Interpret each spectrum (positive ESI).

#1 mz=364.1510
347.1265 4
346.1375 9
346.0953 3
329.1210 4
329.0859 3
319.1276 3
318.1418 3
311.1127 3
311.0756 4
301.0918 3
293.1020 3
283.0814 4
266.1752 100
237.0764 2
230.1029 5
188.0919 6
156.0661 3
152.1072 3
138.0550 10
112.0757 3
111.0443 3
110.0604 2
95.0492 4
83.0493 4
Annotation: Fragments with one fitting formula: 138.0550 C7H8NO2+. No formula scored well. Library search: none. Retention 146 s.

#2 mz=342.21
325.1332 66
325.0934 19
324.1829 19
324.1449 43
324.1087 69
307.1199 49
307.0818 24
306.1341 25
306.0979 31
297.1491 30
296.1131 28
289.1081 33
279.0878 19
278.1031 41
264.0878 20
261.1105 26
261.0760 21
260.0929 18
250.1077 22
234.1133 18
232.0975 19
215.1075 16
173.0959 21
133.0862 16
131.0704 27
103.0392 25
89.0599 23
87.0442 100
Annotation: Fragments with one fitting formula: 133.0862 C6H13O3+, 131.0704 C6H11O3+, 103.0392 C4H7O3+, 89.0599 C4H9O2+, 87.0442 C4H7O2+. No formula scored well. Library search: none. Retention 179 s.

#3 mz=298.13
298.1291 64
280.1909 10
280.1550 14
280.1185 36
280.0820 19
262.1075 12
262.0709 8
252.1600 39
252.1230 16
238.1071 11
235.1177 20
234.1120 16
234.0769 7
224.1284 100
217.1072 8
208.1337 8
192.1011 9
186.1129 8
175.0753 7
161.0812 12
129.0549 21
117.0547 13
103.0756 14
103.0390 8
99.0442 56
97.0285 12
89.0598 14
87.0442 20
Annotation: Fragments with one fitting formula: 161.0812 C7H13O4+, 129.0549 C6H9O3+, 117.0547 C5H9O3+, 103.0756 C5H11O2+, 103.0390 C4H7O3+, 99.0442 C5H7O2+, 97.0285 C5H5O2+, 89.0598 C4H9O2+, 87.0442 C4H7O2+. No formula scored well. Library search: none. Retention 179 s.

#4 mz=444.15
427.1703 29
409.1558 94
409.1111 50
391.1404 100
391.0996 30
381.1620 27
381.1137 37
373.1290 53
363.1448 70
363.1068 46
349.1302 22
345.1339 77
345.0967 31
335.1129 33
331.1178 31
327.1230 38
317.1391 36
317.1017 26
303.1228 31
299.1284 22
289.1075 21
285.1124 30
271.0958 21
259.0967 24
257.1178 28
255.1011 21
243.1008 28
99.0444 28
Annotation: Fragments with one fitting formula: 99.0444 C5H7O2+. No formula scored well. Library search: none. Retention 237 s.

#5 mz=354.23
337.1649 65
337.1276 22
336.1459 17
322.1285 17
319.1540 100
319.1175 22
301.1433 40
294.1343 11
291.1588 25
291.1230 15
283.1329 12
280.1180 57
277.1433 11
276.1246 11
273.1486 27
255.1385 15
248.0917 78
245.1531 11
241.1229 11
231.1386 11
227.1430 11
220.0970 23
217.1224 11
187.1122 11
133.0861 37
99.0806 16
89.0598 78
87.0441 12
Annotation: Likely calcium adduct ion: CaC16H37NO3Na+. Estimated probability 0.64. Retention 343 s.

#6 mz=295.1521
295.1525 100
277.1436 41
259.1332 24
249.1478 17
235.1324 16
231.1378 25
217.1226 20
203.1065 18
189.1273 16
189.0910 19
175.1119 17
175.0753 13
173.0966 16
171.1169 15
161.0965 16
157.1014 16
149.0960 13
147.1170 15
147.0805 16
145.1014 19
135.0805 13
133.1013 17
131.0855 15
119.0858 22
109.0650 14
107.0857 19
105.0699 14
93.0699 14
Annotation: Fragments with one fitting formula: 171.1169 C13H15+, 157.1014 C12H13+, 149.0960 C10H13O+, 145.1014 C11H13+, 135.0805 C9H11O+, 133.1013 C10H13+, 131.0855 C10H11+, 119.0858 C9H11+, 109.0650 C7H9O+, 107.0857 C8H11+, 105.0699 C8H9+, 93.0699 C7H9+. No formula scored well. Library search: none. Retention 354 s.

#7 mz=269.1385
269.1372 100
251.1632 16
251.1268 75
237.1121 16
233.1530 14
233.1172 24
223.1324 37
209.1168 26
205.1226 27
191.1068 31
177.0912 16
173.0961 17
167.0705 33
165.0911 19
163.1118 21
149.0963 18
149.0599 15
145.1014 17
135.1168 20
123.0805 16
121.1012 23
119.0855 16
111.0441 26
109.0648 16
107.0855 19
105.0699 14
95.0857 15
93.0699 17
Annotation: Fragments with one fitting formula: 163.1118 C11H15O+, 149.0963 C10H13O+, 145.1014 C11H13+, 135.1168 C10H15+, 123.0805 C8H11O+, 121.1012 C9H13+, 119.0855 C9H11+, 111.0441 C6H7O2+, 109.0648 C7H9O+, 107.0855 C8H11+, 105.0699 C8H9+, 95.0857 C7H11+, 93.0699 C7H9+. No formula scored well. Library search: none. Retention 395 s.

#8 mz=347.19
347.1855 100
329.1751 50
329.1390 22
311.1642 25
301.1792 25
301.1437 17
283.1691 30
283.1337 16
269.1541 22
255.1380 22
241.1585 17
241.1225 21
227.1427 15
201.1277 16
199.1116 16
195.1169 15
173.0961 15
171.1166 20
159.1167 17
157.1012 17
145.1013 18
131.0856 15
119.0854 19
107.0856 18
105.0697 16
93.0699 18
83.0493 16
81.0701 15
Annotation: Fragments with one fitting formula: 171.1166 C13H15+, 159.1167 C12H15+, 157.1012 C12H13+, 145.1013 C11H13+, 131.0856 C10H11+, 119.0854 C9H11+, 107.0856 C8H11+, 105.0697 C8H9+, 93.0699 C7H9+, 83.0493 C5H7O+, 81.0701 C6H9+. No formula scored well. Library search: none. Retention 403 s.

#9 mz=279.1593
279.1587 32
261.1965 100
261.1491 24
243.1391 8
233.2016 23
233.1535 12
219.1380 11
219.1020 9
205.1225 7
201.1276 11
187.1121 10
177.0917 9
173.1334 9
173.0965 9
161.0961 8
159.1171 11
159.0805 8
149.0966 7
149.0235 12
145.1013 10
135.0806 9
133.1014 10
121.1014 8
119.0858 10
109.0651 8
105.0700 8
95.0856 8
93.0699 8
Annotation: Fragments with one fitting formula: 159.1171 C12H15+, 149.0966 C10H13O+, 145.1013 C11H13+, 135.0806 C9H11O+, 133.1014 C10H13+, 121.1014 C9H13+, 119.0858 C9H11+, 109.0651 C7H9O+, 105.0700 C8H9+, 95.0856 C7H11+, 93.0699 C7H9+. No formula scored well. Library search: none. Retention 431 s.

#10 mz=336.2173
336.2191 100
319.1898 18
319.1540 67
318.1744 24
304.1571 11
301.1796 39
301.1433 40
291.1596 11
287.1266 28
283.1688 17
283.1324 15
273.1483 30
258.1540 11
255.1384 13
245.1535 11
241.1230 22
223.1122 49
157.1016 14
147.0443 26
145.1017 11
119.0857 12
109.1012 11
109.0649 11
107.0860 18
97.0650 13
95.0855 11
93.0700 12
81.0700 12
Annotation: Fragments with one fitting formula: 157.1016 C12H13+, 145.1017 C11H13+, 119.0857 C9H11+, 109.1012 C8H13+, 109.0649 C7H9O+, 107.0860 C8H11+, 97.0650 C6H9O+, 95.0855 C7H11+, 93.0700 C7H9+, 81.0700 C6H9+. No formula scored well. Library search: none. Retention 455 s.

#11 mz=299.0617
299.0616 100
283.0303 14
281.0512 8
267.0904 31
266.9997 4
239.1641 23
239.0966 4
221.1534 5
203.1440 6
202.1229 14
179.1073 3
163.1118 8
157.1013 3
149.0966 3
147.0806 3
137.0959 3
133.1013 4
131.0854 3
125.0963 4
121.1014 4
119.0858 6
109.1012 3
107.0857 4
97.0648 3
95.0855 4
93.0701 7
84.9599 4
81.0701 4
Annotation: Fragments with one fitting formula: 97.0648 C6H9O+, 95.0855 C7H11+, 93.0701 C7H9+, 81.0701 C6H9+. No formula scored well. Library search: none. Retention 476 s.

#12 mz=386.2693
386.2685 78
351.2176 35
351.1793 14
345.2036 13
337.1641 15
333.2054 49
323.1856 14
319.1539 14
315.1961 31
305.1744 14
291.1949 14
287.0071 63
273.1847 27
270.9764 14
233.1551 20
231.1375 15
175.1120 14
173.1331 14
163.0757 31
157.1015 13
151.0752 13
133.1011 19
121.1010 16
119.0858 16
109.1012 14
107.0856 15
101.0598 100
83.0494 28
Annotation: Fragments with one fitting formula: 173.1331 C13H17+, 157.1015 C12H13+, 133.1011 C10H13+, 121.1010 C9H13+, 119.0858 C9H11+, 109.1012 C8H13+, 107.0856 C8H11+, 101.0598 C5H9O2+, 83.0494 C5H7O+. No formula scored well. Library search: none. Retention 492 s.

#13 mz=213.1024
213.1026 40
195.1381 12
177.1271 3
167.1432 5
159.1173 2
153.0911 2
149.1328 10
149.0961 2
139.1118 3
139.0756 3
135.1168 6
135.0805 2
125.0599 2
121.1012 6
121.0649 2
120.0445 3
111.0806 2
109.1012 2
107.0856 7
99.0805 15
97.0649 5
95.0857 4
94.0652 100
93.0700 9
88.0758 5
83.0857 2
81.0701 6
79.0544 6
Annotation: Fragments with one fitting formula: 149.1328 C11H17+, 135.1168 C10H15+, 121.1012 C9H13+, 107.0856 C8H11+, 99.0805 C6H11O+, 94.0652 C6H8N+, 93.0700 C7H9+, 81.0701 C6H9+, 79.0544 C6H7+. No formula scored well. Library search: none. Retention 497 s.

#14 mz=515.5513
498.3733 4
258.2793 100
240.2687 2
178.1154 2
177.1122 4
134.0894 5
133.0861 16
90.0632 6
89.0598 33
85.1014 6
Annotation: The ion at 258.2793 would be the monomer if this is a proton-bound dimer. Fragments with one fitting formula: 133.0861 C6H13O3+, 89.0598 C4H9O2+, 85.1014 C6H13+. No formula scored well. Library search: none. Retention 599 s.

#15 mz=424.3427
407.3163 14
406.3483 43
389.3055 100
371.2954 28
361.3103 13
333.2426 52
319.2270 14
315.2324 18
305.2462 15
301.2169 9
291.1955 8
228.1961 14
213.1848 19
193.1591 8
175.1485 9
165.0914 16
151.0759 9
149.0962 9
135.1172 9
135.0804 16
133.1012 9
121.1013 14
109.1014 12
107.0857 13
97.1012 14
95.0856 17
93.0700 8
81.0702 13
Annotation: Fragments with one fitting formula: 165.0914 C10H13O2+, 151.0759 C9H11O2+, 149.0962 C10H13O+, 135.1172 C10H15+, 135.0804 C9H11O+, 133.1012 C10H13+, 121.1013 C9H13+, 109.1014 C8H13+, 107.0857 C8H11+, 97.1012 C7H13+, 95.0856 C7H11+, 93.0700 C7H9+, 81.0702 C6H9+. No formula scored well. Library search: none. Retention 621 s.

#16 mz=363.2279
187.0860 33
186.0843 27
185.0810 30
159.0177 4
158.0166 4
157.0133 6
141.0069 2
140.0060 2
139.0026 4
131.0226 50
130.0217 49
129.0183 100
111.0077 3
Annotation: Fragments with one fitting formula: 157.0133 C6H5O5+, 129.0183 C5H5O4+. No formula scored well. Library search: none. Retention 631 s.

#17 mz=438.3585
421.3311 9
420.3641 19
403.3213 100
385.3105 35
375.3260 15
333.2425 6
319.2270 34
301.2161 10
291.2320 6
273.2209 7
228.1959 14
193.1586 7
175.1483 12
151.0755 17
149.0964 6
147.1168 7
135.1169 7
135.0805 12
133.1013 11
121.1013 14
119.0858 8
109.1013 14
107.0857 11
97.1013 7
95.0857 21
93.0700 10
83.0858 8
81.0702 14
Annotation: Fragments with one fitting formula: 151.0755 C9H11O2+, 149.0964 C10H13O+, 147.1168 C11H15+, 135.1169 C10H15+, 135.0805 C9H11O+, 133.1013 C10H13+, 121.1013 C9H13+, 119.0858 C9H11+, 109.1013 C8H13+, 107.0857 C8H11+, 97.1013 C7H13+, 95.0857 C7H11+, 93.0700 C7H9+, 83.0858 C6H11+, 81.0702 C6H9+. No formula scored well. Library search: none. Retention 635 s.

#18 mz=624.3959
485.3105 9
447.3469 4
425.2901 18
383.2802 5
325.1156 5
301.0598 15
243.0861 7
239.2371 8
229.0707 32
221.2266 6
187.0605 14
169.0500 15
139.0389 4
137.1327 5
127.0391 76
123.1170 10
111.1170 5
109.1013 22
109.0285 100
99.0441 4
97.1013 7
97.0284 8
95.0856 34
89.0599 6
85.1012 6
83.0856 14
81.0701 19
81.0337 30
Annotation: Fragments with one fitting formula: 169.0500 C8H9O4+, 137.1327 C10H17+, 127.0391 C6H7O3+, 123.1170 C9H15+, 109.1013 C8H13+, 109.0285 C6H5O2+, 97.1013 C7H13+, 97.0284 C5H5O2+, 95.0856 C7H11+, 89.0599 C4H9O2+, 85.1012 C6H13+, 83.0856 C6H11+, 81.0701 C6H9+, 81.0337 C5H5O+. No formula scored well. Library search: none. Retention 651 s.

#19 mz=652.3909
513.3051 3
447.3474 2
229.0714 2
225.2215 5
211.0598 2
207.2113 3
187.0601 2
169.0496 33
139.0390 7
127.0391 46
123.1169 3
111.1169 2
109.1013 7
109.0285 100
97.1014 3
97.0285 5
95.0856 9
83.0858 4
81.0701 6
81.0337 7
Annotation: Fragments with one fitting formula: 169.0496 C8H9O4+, 139.0390 C7H7O3+, 127.0391 C6H7O3+, 109.1013 C8H13+, 109.0285 C6H5O2+, 97.0285 C5H5O2+, 95.0856 C7H11+, 81.0701 C6H9+, 81.0337 C5H5O+. No formula scored well. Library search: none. Retention 653 s.

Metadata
Source given for the study: environmental samples
MS platform: Q Exactive
Preparation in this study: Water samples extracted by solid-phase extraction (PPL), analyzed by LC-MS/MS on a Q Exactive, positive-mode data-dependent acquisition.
Extract: solid-phase extraction (PPL)
Setting: coral reef, Moorea
Material: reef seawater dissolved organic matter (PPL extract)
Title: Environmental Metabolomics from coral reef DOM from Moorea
